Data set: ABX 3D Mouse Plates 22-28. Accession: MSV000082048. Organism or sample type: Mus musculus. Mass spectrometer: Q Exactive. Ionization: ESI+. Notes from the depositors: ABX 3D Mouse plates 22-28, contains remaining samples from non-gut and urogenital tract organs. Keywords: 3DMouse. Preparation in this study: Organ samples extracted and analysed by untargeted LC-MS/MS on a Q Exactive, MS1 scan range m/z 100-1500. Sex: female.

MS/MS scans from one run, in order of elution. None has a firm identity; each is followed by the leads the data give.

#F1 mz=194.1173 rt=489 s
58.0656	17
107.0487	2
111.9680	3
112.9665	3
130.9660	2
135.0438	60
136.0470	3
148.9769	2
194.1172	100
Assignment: [M]+ of C11H16NO2; best candidate, uncertain: (4-carboxyphenyl)methyl-trimethylazanium, C[N+](C)(C)Cc1ccc(C(=O)O)cc1.
Structure candidates for C11H16NO2 [M]+, most likely first: (4-carboxyphenyl)methyl-trimethylazanium, C[N+](C)(C)Cc1ccc(C(=O)O)cc1 58% | (3-carboxyphenyl)methyl-trimethylazanium, C[N+](C)(C)Cc1cccc(C(=O)O)c1 6% | not listed 36%
Assigned peaks: 58.0656 = C3H8N+ (C8H8O2 lost) | 107.0487 = C7H7O+ (C4H9NO lost) | 135.0438 = C8H7O2+ (C3H9N lost) | 194.1172 = precursor

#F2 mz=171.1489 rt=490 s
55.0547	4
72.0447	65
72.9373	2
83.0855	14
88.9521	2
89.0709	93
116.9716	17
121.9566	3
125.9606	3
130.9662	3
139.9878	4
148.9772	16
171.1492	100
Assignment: [M+H]+ of C9H18N2O; best candidate, uncertain: 3-Cyclohexyl-1,1-dimethylurea, CN(C)C(=O)NC1CCCCC1.
Structure candidates for C9H18N2O [M+H]+, most likely first: 3-Cyclohexyl-1,1-dimethylurea, CN(C)C(=O)NC1CCCCC1 58% | not listed 42%
Assigned peaks: 55.0547 = C4H7+ (C5H12N2O lost) | 72.0447 = C3H6NO+ (C6H13N lost) | 83.0855 = C6H11+ (C3H8N2O lost) | 89.0709 = C3H9N2O+ (C6H10 lost) | 171.1492 = precursor

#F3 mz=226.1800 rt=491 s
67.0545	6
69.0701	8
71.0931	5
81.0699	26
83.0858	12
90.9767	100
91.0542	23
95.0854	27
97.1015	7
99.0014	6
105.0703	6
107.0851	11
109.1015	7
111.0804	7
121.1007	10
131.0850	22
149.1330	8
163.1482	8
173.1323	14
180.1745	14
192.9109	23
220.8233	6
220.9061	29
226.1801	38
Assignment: Ion formula C13H24NO2+; adduct and structure open. This scan alone may not settle the call.
